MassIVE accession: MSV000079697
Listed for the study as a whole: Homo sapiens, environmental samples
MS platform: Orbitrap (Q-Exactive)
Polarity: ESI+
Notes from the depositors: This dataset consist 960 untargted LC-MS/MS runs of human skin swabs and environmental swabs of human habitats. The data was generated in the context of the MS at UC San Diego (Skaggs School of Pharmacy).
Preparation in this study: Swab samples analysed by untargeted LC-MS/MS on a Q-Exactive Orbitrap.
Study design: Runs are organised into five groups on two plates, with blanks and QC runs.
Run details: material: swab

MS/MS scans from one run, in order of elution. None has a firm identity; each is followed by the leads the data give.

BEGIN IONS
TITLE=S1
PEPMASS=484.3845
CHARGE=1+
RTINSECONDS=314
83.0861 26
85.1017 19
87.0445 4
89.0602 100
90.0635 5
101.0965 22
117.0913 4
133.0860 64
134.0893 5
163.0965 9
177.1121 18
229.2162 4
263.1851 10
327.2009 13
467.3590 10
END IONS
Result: [M+NH4]+ of C24H50O8; a weak lead is CCCCCCCCCCOCCOCCOCCOCCOCCOCCOCCO or something close to it. Class: Organooxygen compounds.
Fragment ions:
  83.0861 = C6H11+
  85.1017 = C6H13+
  87.0445 = C4H7O2+
  89.0602 = C4H9O2+
  101.0965 = C6H13O+
  117.0913 = C6H13O2+
  133.0860 = C6H13O3+
  163.0965 = C7H15O4+
  177.1121 = C8H17O4+
  229.2162 = C14H29O2+
  263.1851 = C13H27O5+
  327.2009 = C14H31O8+ loss of C10H23N
  467.3590 = C24H51O8+ loss of NH3
Possible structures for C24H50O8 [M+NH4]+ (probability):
  0.36 CCCCCCCCCCOCCOCCOCCOCCOCCOCCOCCO
  0.64 something else

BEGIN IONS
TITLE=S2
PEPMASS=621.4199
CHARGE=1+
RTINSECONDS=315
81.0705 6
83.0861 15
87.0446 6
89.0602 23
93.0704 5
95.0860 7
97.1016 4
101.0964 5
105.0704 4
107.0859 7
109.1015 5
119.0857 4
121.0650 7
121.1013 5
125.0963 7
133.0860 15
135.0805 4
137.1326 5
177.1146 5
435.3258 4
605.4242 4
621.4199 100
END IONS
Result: Likely formula C30H62O11 ([M+Na]+, ion C30H62NaO11+). This ion alone may not settle the call.
Fragment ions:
  81.0705 = C6H9+
  83.0861 = C6H11+
  87.0446 = C4H7O2+
  89.0602 = C4H9O2+
  93.0704 = C7H9+
  95.0860 = C7H11+
  97.1016 = C7H13+
  101.0964 = C6H13O+
  105.0704 = C8H9+
  107.0859 = C8H11+
  109.1015 = C8H13+
  119.0857 = C9H11+
  121.0650 = C8H9O+
  121.1013 = C9H13+
  133.0860 = C6H13O3+
  137.1326 = C10H17+
  621.4199 = C30H62NaO11+ (precursor)

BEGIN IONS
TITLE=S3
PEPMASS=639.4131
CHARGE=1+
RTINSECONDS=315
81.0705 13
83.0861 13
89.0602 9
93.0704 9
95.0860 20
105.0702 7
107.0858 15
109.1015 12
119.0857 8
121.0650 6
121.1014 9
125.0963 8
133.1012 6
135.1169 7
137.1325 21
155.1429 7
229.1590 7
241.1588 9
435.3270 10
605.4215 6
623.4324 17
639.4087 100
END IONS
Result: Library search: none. Formula: undetermined. Low-mass fragments fit 155.1429 C10H19O+, 137.1325 C10H17+, 135.1169 C10H15+, 133.1012 C10H13+, 121.1014 C9H13+, 121.0650 C8H9O+, 119.0857 C9H11+, 109.1015 C8H13+, 107.0858 C8H11+, 105.0702 C8H9+, 95.0860 C7H11+, 93.0704 C7H9+, 89.0602 C4H9O2+, 83.0861 C6H11+, 81.0705 C6H9+. Commonly read as 89.0602 (polyethylene glycol unit), though other structures fit.

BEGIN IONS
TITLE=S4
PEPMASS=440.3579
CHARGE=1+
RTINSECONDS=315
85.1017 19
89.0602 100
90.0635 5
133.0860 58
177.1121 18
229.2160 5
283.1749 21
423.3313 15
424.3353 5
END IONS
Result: [M+NH4]+ of C22H46O7; a weak lead is CCCCCCCCCCOCCOCCOCCOCCOCCOCCO or something close to it. Class: Organooxygen compounds.
Fragment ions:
  85.1017 = C6H13+
  89.0602 = C4H9O2+
  133.0860 = C6H13O3+
  177.1121 = C8H17O4+
  229.2160 = C14H29O2+
  283.1749 = C12H27O7+ loss of C10H23N
  423.3313 = C22H47O7+ loss of NH3
Possible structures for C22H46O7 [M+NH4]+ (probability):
  0.40 CCCCCCCCCCOCCOCCOCCOCCOCCOCCO
  0.06 CC(C)CCCCCCCOCCOCCOCCOCCOCCOCCO
  0.54 something else

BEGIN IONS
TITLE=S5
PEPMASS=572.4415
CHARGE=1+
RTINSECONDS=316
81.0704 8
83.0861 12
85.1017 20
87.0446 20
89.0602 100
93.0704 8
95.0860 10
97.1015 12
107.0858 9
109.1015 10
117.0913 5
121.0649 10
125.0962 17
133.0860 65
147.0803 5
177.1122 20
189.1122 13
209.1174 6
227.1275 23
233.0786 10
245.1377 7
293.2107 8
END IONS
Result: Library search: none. Formula: undetermined. Low-mass fragments fit 133.0860 C6H13O3+, 121.0649 C8H9O+, 117.0913 C6H13O2+, 109.1015 C8H13+, 107.0858 C8H11+, 97.1015 C7H13+, 95.0860 C7H11+, 93.0704 C7H9+, 89.0602 C4H9O2+, 87.0446 C4H7O2+, 85.1017 C6H13+, 83.0861 C6H11+, 81.0704 C6H9+. Commonly read as 133.0860 (polyethylene glycol unit), 89.0602 (polyethylene glycol unit), though other structures fit.

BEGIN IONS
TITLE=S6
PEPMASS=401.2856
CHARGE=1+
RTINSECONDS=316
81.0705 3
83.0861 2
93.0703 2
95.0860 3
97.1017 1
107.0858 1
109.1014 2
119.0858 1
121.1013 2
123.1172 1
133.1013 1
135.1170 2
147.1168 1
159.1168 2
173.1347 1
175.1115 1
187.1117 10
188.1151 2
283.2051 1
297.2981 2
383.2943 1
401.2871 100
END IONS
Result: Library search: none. Formula: undetermined. Low-mass fragments fit 159.1168 C12H15+, 147.1168 C11H15+, 135.1170 C10H15+, 133.1013 C10H13+, 123.1172 C9H15+, 121.1013 C9H13+, 119.0858 C9H11+, 109.1014 C8H13+, 107.0858 C8H11+, 97.1017 C7H13+, 95.0860 C7H11+, 93.0703 C7H9+, 83.0861 C6H11+, 81.0705 C6H9+.

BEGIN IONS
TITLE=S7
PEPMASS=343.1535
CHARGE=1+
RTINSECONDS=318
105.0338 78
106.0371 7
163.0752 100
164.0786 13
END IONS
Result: [M+H]+ of C20H22O5; best candidate, uncertain: Di(propylene glycol) dibenzoate, CC(COCC(C)OC(=O)c1ccccc1)OC(=O)c1ccccc1. Class: Benzene and substituted derivatives.
Fragment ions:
  105.0338 = C7H5O+
  163.0752 = C10H11O2+ loss of C10H12O3
Possible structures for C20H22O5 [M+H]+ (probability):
  0.61 Di(propylene glycol) dibenzoate, CC(COCC(C)OC(=O)c1ccccc1)OC(=O)c1ccccc1
  0.11 2-(2-benzoyloxypropoxy)propyl benzoate, CC(COC(=O)c1ccccc1)OCC(C)OC(=O)c1ccccc1
  0.10 3-(3-benzoyloxypropoxy)propyl benzoate, O=C(OCCCOCCCOC(=O)c1ccccc1)c1ccccc1
  0.09 2-(1-benzoyloxypropan-2-yloxy)propyl benzoate, CC(COC(=O)c1ccccc1)OC(C)COC(=O)c1ccccc1
  0.09 something else

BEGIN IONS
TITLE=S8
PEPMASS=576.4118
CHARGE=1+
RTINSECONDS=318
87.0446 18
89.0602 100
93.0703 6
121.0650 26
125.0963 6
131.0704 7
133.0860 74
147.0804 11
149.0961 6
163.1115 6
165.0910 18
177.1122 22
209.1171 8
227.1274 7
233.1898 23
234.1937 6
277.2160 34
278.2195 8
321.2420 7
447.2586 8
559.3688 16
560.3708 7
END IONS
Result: [M+NH4]+ of C30H54O9; a weak lead is CCCCCCCCc1ccc(OCCOCCOCCOCCOCCOCCOCCOCCO)cc1 or something close to it. Class: Benzene and substituted derivatives.
Fragment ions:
  87.0446 = C4H7O2+
  89.0602 = C4H9O2+
  93.0703 = C7H9+
  121.0650 = C8H9O+
  131.0704 = C6H11O3+
  133.0860 = C6H13O3+
  147.0804 = C10H11O+
  149.0961 = C10H13O+
  163.1115 = C11H15O+
  165.0910 = C10H13O2+
  177.1122 = C8H17O4+
  209.1171 = C12H17O3+
  227.1274 = C12H19O4+
  233.1898 = C16H25O+
  277.2160 = C18H29O2+
  447.2586 = C22H39O9+ loss of C8H19N
Possible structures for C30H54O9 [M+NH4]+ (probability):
  0.30 Anapoe-X-114, CC(C)(C)CC(C)(C)c1ccc(OCCOCCOCCOCCOCCOCCOCCOCCO)cc1
  0.11 CCCCCCCCc1ccc(OCCOCCOCCOCCOCCOCCOCCOCCO)cc1
  0.59 something else

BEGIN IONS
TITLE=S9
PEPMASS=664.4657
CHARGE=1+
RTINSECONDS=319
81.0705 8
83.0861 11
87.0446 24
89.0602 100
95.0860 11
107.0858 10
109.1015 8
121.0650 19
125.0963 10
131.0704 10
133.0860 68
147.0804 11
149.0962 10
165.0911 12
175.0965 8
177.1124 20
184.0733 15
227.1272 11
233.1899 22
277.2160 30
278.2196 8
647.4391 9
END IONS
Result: Likely formula C34H62O11 ([M+NH4]+, ion C34H66NO11+).
Fragment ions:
  81.0705 = C6H9+
  83.0861 = C6H11+
  87.0446 = C4H7O2+
  89.0602 = C4H9O2+
  95.0860 = C7H11+
  107.0858 = C8H11+
  109.1015 = C8H13+
  121.0650 = C8H9O+
  131.0704 = C6H11O3+
  133.0860 = C6H13O3+
  147.0804 = C10H11O+
  149.0962 = C10H13O+
  165.0911 = C10H13O2+
  175.0965 = C8H15O4+
  177.1124 = C8H17O4+
  184.0733 = C9H12O4+•
  227.1272 = C12H19O4+
  233.1899 = C16H25O+
  277.2160 = C18H29O2+
  647.4391 = C34H63O11+ loss of NH3
Possible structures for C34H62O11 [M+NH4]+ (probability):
  0.28 Oxtoxynol-10, CC(C)(C)CC(C)(C)c1ccc(OCCOCCOCCOCCOCCOCCOCCOCCOCCOCCO)cc1
  0.10 CCCCCCCCc1ccc(OCCOCCOCCOCCOCCOCCOCCOCCOCCOCCO)cc1
  0.62 something else

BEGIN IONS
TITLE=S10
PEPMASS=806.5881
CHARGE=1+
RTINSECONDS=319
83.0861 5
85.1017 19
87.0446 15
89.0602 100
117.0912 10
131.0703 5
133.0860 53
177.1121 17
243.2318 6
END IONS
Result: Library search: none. Formula: undetermined. Low-mass fragments fit 133.0860 C6H13O3+, 117.0912 C6H13O2+, 89.0602 C4H9O2+, 87.0446 C4H7O2+, 85.1017 C6H13+, 83.0861 C6H11+. Commonly read as 133.0860 (polyethylene glycol unit), 89.0602 (polyethylene glycol unit), though other structures fit.

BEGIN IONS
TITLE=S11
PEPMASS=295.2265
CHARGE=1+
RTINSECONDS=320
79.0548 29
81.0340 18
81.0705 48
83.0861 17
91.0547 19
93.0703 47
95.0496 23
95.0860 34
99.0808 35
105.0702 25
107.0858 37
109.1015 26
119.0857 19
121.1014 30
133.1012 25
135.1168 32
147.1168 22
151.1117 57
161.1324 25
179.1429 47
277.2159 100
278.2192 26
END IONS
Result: Tentatively the lipid FA 18:3;O (C18H30O3, [M+H]+).
Fragment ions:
  79.0548 = C6H7+
  81.0340 = C5H5O+
  81.0705 = C6H9+
  83.0861 = C6H11+
  91.0547 = C7H7+
  93.0703 = C7H9+
  95.0496 = C6H7O+
  95.0860 = C7H11+
  99.0808 = C6H11O+ loss of C12H20O2
  105.0702 = C8H9+ loss of C10H22O3
  107.0858 = C8H11+ loss of C10H20O3
  109.1015 = C8H13+ loss of C10H18O3
  119.0857 = C9H11+ loss of C9H20O3
  121.1014 = C9H13+ loss of C9H18O3
  133.1012 = C10H13+ loss of C8H18O3
  135.1168 = C10H15+ loss of C8H16O3
  147.1168 = C11H15+ loss of C7H16O3
  151.1117 = C10H15O+ loss of C8H16O2
  161.1324 = C12H17+ loss of C6H14O3
  179.1429 = C12H19O+ loss of C6H12O2
  277.2159 = C18H29O2+ loss of H2O

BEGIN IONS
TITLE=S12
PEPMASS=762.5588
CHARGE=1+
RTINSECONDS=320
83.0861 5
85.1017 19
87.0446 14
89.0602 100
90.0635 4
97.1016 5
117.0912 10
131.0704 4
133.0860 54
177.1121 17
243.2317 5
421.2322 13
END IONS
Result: Tentative composition C37H80NO14+.
Fragment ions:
  83.0861 = C6H11+
  85.1017 = C6H13+
  87.0446 = C4H7O2+
  89.0602 = C4H9O2+
  97.1016 = C7H13+
  117.0912 = C6H13O2+
  131.0704 = C6H11O3+
  133.0860 = C6H13O3+
  177.1121 = C8H17O4+
  243.2317 = C15H31O2+
Possible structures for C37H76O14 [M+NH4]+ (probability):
  0.12 CCCCCCCCCCOCC(C)OCCOCCOCCOCCOCCOCCOCCOCCOCCOCCOCCOCCO (in silico)
  0.03 CCCCCCCCCCCOCCOCCOCCOCCOCCOCCOCCOCCOCCOCCOCCOCCOCCO
  0.85 something else

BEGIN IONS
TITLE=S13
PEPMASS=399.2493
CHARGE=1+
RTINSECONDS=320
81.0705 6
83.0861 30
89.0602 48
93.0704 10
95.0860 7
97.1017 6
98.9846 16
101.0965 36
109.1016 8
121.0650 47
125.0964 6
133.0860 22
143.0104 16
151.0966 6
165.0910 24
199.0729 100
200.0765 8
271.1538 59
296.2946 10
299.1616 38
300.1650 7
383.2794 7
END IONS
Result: [M+H]+ of C18H39O7P; probably Tri(butoxyethyl)phosphate, CCCCOCCOP(=O)(OCCOCCCC)OCCOCCCC or a near isomer.
Fragment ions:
  81.0705 = C6H9+
  83.0861 = C6H11+
  89.0602 = C4H9O2+
  93.0704 = C7H9+
  95.0860 = C7H11+
  97.1017 = C7H13+
  98.9846 = H4O4P+
  101.0965 = C6H13O+
  109.1016 = C8H13+
  121.0650 = C8H9O+
  133.0860 = C6H13O3+
  143.0104 = C2H8O5P+
  151.0966 = C6H15O4+
  165.0910 = C10H13O2+
  199.0729 = C6H16O5P+
  299.1616 = C12H28O6P+ loss of C6H12O
Possible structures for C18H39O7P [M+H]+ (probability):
  0.50 Tri(butoxyethyl)phosphate, CCCCOCCOP(=O)(OCCOCCCC)OCCOCCCC
  0.50 something else

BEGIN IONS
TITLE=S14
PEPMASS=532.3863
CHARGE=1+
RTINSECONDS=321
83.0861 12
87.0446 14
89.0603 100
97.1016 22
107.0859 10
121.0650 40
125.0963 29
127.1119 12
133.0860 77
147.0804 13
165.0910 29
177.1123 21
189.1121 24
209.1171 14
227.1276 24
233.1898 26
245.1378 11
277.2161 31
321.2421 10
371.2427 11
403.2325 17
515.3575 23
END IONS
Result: [M+NH4]+ of C28H50O8; best candidate, uncertain: CC(C)(C)CC(C)(C)c1ccc(OCCOCCOCCOCCOCCOCCOCCO)cc1. Class: Benzene and substituted derivatives.
Fragment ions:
  83.0861 = C6H11+
  87.0446 = C4H7O2+
  97.1016 = C7H13+
  107.0859 = C8H11+
  121.0650 = C8H9O+
  127.1119 = C8H15O+
  147.0804 = C10H11O+
  165.0910 = C10H13O2+
  189.1121 = C9H17O4+
  209.1171 = C12H17O3+
  227.1276 = C12H19O4+
  233.1898 = C16H25O+
  245.1378 = C12H21O5+
  277.2161 = C18H29O2+
  371.2427 = C20H35O6+ loss of C8H19NO2
  403.2325 = C20H35O8+ loss of C8H19N
  515.3575 = C28H51O8+ loss of NH3
Possible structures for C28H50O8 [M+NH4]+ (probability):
  0.68 CC(C)(C)CC(C)(C)c1ccc(OCCOCCOCCOCCOCCOCCOCCO)cc1
  0.32 something else

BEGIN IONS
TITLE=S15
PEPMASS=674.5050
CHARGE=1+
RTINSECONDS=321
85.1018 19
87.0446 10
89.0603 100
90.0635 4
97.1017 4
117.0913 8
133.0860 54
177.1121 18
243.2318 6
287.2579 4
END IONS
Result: [M+NH4]+ of C33H68O12; a weak lead is CCCCCCCCCCCOCCOCCOCCOCCOCCOCCOCCOCCOCCOCCOCCO or something close to it. Class: Organooxygen compounds.
Fragment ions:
  85.1018 = C6H13+
  87.0446 = C4H7O2+
  89.0603 = C4H9O2+
  97.1017 = C7H13+
  117.0913 = C6H13O2+
  133.0860 = C6H13O3+
  177.1121 = C8H17O4+
  243.2318 = C15H31O2+
  287.2579 = C17H35O3+
Possible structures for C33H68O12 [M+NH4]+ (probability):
  0.62 CCCCCCCCCCCOCCOCCOCCOCCOCCOCCOCCOCCOCCOCCOCCO
  0.38 something else

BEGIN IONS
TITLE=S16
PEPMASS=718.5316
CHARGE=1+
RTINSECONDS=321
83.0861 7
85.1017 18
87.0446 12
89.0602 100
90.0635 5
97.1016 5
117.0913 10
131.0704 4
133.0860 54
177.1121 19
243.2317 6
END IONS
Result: [M+NH4]+ of C35H72O13; a weak lead is CCCCCCCCCCCOCCOCCOCCOCCOCCOCCOCCOCCOCCOCCOCCOCCO or something close to it. Class: Organooxygen compounds. A better scan would help confirm this.
Fragment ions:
  83.0861 = C6H11+
  85.1017 = C6H13+
  87.0446 = C4H7O2+
  89.0602 = C4H9O2+
  97.1016 = C7H13+
  117.0913 = C6H13O2+
  131.0704 = C6H11O3+
  133.0860 = C6H13O3+
  177.1121 = C8H17O4+
  243.2317 = C15H31O2+
Possible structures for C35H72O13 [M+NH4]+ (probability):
  0.60 CCCCCCCCCCCOCCOCCOCCOCCOCCOCCOCCOCCOCCOCCOCCOCCO
  0.40 something else

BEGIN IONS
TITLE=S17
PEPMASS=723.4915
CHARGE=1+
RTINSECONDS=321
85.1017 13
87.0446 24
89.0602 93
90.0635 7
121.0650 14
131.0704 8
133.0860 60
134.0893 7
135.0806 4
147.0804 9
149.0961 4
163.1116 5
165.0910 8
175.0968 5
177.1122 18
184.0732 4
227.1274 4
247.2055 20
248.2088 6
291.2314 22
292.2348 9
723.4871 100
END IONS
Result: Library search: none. Formula: undetermined. Low-mass fragments fit 163.1116 C11H15O+, 133.0860 C6H13O3+, 131.0704 C6H11O3+, 121.0650 C8H9O+, 89.0602 C4H9O2+, 87.0446 C4H7O2+, 85.1017 C6H13+. Commonly read as 133.0860 (polyethylene glycol unit), 89.0602 (polyethylene glycol unit), though other structures fit.

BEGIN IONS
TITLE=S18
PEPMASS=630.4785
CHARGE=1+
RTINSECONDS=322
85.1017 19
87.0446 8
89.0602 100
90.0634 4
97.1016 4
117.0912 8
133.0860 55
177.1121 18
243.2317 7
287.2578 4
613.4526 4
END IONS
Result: [M+NH4]+ of C31H64O11; a weak lead is CCCCCCCCCCCOCCOCCOCCOCCOCCOCCOCCOCCOCCOCCO or something close to it. Class: Organooxygen compounds.
Fragment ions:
  85.1017 = C6H13+
  87.0446 = C4H7O2+
  89.0602 = C4H9O2+
  97.1016 = C7H13+
  117.0912 = C6H13O2+
  133.0860 = C6H13O3+
  177.1121 = C8H17O4+
  243.2317 = C15H31O2+
  287.2578 = C17H35O3+
  613.4526 = C31H65O11+ loss of NH3
Possible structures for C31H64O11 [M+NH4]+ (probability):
  0.58 CCCCCCCCCCCOCCOCCOCCOCCOCCOCCOCCOCCOCCOCCO
  0.42 something else

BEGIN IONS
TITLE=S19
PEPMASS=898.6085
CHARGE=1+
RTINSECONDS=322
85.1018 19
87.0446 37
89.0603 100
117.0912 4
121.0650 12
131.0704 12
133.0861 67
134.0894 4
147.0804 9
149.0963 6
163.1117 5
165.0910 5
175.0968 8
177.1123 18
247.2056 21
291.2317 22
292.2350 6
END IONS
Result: [M+NH4]+ of C45H84O16; a weak lead is CCCCCCCCCc1ccc(OCCOCCOCCOCCOCCOCCOCCOCCOCCOCCOCCOCCOCCOCCOCCO)cc1 or something close to it.
Fragment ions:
  85.1018 = C6H13+
  87.0446 = C4H7O2+
  89.0603 = C4H9O2+
  117.0912 = C6H13O2+
  121.0650 = C8H9O+
  131.0704 = C6H11O3+
  133.0861 = C6H13O3+
  147.0804 = C10H11O+
  149.0963 = C10H13O+
  163.1117 = C11H15O+
  165.0910 = C10H13O2+
  175.0968 = C8H15O4+
  177.1123 = C8H17O4+
  247.2056 = C17H27O+
  291.2317 = C19H31O2+
Possible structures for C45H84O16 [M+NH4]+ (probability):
  0.39 CCCCCCCCCc1ccc(OCCOCCOCCOCCOCCOCCOCCOCCOCCOCCOCCOCCOCCOCCOCCO)cc1
  0.04 CCC(C)CCC(CC)c1ccc(OCCOCCOCCOCCOCCOCCOCCOCCOCCOCCOCCOCCOCCOCCOCCO)cc1
  0.57 something else

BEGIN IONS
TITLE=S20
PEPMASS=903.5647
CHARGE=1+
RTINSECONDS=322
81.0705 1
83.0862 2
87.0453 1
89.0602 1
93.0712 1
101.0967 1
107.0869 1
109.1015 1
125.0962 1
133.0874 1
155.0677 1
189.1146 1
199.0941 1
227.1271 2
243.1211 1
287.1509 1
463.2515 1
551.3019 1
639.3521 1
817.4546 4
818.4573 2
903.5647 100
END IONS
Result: Tentative composition C45H84NaO16+. This ion alone may not settle the call.

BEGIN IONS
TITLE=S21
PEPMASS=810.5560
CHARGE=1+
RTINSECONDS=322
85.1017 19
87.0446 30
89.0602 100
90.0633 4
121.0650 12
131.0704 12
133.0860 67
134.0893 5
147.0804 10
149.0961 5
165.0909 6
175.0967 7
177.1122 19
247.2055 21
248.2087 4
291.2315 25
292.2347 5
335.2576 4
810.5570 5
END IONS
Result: [M+NH4]+ of C41H76O14; a weak lead is CCCCCCCCCc1ccc(OCCOCCOCCOCCOCCOCCOCCOCCOCCOCCOCCOCCOCCO)cc1 or something close to it.
Fragment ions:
  85.1017 = C6H13+
  87.0446 = C4H7O2+
  89.0602 = C4H9O2+
  121.0650 = C8H9O+
  131.0704 = C6H11O3+
  133.0860 = C6H13O3+
  147.0804 = C10H11O+
  149.0961 = C10H13O+
  165.0909 = C10H13O2+
  175.0967 = C8H15O4+
  177.1122 = C8H17O4+
  247.2055 = C17H27O+
  291.2315 = C19H31O2+
  335.2576 = C21H35O3+
  810.5570 = C41H80NO14+ (precursor)
Possible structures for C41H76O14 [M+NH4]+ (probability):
  0.23 CCCCCCCCCc1ccc(OCCOCCOCCOCCOCCOCCOCCOCCOCCOCCOCCOCCOCCO)cc1
  0.05 CCCCCCC(C)(C)c1ccc(OCCOCCOCCOCCOCCOCCOCCOCCOCCOCCOCCOCCOCCO)cc1
  0.05 CCC(C)CCC(CC)c1ccc(OCCOCCOCCOCCOCCOCCOCCOCCOCCOCCOCCOCCOCCO)cc1
  0.03 CCCCCC(C)(CC)c1ccc(OCCOCCOCCOCCOCCOCCOCCOCCOCCOCCOCCOCCOCCO)cc1
  0.64 something else

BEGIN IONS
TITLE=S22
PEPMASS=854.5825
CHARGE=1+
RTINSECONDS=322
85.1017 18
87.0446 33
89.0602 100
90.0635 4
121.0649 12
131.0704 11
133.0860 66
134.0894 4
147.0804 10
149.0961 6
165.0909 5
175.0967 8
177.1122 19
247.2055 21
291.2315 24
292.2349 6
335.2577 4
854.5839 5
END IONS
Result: [M+NH4]+ of C43H80O15; a weak lead is CCCCCCCCCc1ccc(OCCOCCOCCOCCOCCOCCOCCOCCOCCOCCOCCOCCOCCOCCO)cc1 or something close to it. Class: Phenol ethers.
Fragment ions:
  85.1017 = C6H13+
  87.0446 = C4H7O2+
  89.0602 = C4H9O2+
  121.0649 = C8H9O+
  131.0704 = C6H11O3+
  133.0860 = C6H13O3+
  147.0804 = C10H11O+
  149.0961 = C10H13O+
  165.0909 = C10H13O2+
  175.0967 = C8H15O4+
  177.1122 = C8H17O4+
  247.2055 = C17H27O+
  291.2315 = C19H31O2+
  335.2577 = C21H35O3+
  854.5839 = C43H84NO15+ (precursor)
Possible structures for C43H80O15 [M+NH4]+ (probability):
  0.33 CCCCCCCCCc1ccc(OCCOCCOCCOCCOCCOCCOCCOCCOCCOCCOCCOCCOCCOCCO)cc1
  0.06 CCC(C)CCC(CC)c1ccc(OCCOCCOCCOCCOCCOCCOCCOCCOCCOCCOCCOCCOCCOCCO)cc1
  0.04 CCCCCCC(C)(C)c1ccc(OCCOCCOCCOCCOCCOCCOCCOCCOCCOCCOCCOCCOCCOCCO)cc1
  0.57 something else
